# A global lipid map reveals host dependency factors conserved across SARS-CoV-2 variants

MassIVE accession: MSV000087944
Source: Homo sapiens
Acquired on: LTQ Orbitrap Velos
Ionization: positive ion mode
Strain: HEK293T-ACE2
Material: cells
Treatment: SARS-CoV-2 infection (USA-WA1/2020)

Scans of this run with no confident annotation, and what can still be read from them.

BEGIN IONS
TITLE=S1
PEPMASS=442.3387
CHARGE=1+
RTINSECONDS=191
117.0913 100 C6H13O2+
175.1335 43 C9H19O3+
233.1757 11 C12H25O4+
115.0758 8 C6H11O2+
143.1077 6 C8H15O2+
357.2040 6
442.3395 5 C21H48NO8+ precursor
99.0810 5 C6H11O+
119.0499 4
298.9226 3
425.3101 3
END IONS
[M+NH4]+ of C21H44O8, probably PPG (7), CC(O)COC(C)COC(C)COC(C)COC(C)COC(C)COC(C)CO. Class: Organooxygen compounds.
Ranked candidates for C21H44O8 [M+NH4]+: PPG (7), CC(O)COC(C)COC(C)COC(C)COC(C)COC(C)COC(C)CO 0.74; CC(O)COCC(C)OCC(C)OCC(C)OCC(C)OCC(C)OCC(C)O 0.04; something else 0.22

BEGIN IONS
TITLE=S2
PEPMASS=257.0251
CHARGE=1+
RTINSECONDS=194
172.9562 100 C7H3Cl2O+ (C4H8N2 lost)
230.0143 87 C10H10Cl2NO+ (HCN lost)
194.0101 11
195.0134 10
257.0278 4 C11H11Cl2N2O+ precursor
END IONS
Ion C11H11Cl2N2O+, likely [M+H]+ of C11H10Cl2N2O; structure open. Class: Benzene and substituted derivatives.

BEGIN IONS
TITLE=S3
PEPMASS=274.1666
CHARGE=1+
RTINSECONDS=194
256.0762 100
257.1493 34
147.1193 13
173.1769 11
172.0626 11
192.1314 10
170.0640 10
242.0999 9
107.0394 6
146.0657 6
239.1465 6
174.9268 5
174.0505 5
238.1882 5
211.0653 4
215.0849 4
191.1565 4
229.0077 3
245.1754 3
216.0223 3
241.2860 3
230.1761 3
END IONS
Fragments with one fitting formula: 172.0626 C8H6N5+. No formula scored well. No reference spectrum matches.

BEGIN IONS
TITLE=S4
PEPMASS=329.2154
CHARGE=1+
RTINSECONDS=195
311.2052 100 C18H31O2S+ (H2O lost)
293.1946 78 C18H29OS+ (2 H2O lost)
155.0895 18 C9H15S+
167.0896 18 C10H15S+
147.0843 16 C7H15OS+
127.0581 15 C7H11S+
201.0953 14 C10H17O2S+
181.1053 13 C11H17S+
277.2176 13 C18H29O2+ (H4OS lost)
329.2188 12 C18H33O3S+ precursor
121.1017 9 C9H13+
111.0266 9 C6H7S+
237.1315 8
169.1052 8 C10H17S+
129.0737 8 C7H13S+
141.0738 7 C8H13S+
135.1171 7 C10H15+
95.0857 7 C7H11+
107.0856 6 C8H11+
247.0173 6
97.0109 5 C5H5S+
275.1837 5 C18H27S+ (3 H2O lost)
END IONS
Tentative composition C18H33O3S+.

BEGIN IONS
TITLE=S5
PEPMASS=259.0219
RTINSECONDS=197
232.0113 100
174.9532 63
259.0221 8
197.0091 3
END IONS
Tentative composition C11H11Cl2N2O+. What was isolated is the M+2 isotope of that ion.

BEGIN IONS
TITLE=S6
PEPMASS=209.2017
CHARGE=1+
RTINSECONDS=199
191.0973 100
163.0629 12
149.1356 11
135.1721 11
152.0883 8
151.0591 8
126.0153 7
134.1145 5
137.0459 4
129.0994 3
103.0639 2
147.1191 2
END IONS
Tentative composition C13H25N2+. A better scan would help confirm this. Much of the strong signal is not assigned to this ion.

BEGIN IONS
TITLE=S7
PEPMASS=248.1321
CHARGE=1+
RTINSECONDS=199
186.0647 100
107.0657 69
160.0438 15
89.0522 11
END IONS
Tentative composition C11H22NO3S+. A better scan would help confirm this. Much of the strong signal is not assigned to this ion.

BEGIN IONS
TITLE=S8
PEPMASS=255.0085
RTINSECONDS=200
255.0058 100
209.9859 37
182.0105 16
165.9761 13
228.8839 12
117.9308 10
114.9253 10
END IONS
Reads as inorganic or metal-containing ion.

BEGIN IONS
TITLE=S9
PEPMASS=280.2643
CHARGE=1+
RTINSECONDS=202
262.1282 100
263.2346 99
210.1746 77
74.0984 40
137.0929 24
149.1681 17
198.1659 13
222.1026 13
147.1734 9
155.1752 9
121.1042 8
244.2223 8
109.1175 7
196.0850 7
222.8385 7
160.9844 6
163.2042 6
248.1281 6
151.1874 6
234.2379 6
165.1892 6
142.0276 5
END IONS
Tentative composition C18H34NO+. A better scan would help confirm this. Much of the strong signal is not assigned to this ion.

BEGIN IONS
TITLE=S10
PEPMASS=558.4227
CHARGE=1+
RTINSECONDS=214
117.0913 100 C6H13O2+
175.1334 33 C9H19O3+
171.1387 15 C10H19O2+
115.0756 8 C6H11O2+
233.1756 8 C12H25O4+
99.0806 5 C6H11O+
251.1860 3
157.1232 2
101.0962 2
END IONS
[M+NH4]+ of C27H56O10; best candidate, uncertain: PPG (9), CC(O)COC(C)COC(C)COC(C)COC(C)COC(C)COC(C)COC(C)COC(C)CO. Class: Organooxygen compounds.
Ranked candidates for C27H56O10 [M+NH4]+: PPG (9), CC(O)COC(C)COC(C)COC(C)COC(C)COC(C)COC(C)COC(C)COC(C)CO 0.66; something else 0.34

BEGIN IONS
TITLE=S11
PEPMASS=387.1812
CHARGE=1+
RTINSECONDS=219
105.0543 100 C4H9O3+
281.0861 26
263.0280 13
126.9347 11
265.0548 7
119.0543 6
233.0064 5
369.2719 4
145.0596 4
329.1931 3
203.1678 3
97.0576 3
245.0626 3
173.0375 2
END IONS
Tentative composition C22H27O6+. This ion alone may not settle the call.

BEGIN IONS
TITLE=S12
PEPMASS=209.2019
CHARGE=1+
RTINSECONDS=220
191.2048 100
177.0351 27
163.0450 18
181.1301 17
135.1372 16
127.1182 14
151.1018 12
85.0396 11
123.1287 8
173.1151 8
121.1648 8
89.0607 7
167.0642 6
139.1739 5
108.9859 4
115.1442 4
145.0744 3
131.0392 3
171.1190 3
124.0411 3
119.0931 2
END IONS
Tentative composition C13H25N2+. A better scan would help confirm this. Much of the strong signal is not assigned to this ion.

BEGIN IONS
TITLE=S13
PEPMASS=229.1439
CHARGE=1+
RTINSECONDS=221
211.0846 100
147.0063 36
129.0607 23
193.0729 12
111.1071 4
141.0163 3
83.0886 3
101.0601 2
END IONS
Ion formula C12H21O4+; adduct and structure open. A better scan would help confirm this. Much of the strong signal is not assigned to this ion.

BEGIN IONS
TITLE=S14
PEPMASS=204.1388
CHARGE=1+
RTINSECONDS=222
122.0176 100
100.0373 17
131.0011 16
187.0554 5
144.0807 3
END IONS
Tentative composition C13H18NO+. A better scan would help confirm this. Much of the strong signal is not assigned to this ion.

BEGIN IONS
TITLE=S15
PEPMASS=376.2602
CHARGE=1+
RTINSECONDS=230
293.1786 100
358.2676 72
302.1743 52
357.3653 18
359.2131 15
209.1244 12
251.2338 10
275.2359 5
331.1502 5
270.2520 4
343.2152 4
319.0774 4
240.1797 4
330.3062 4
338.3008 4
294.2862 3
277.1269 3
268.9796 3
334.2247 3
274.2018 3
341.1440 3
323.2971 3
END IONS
Tentative composition C21H34N3O3+. A better scan would help confirm this.
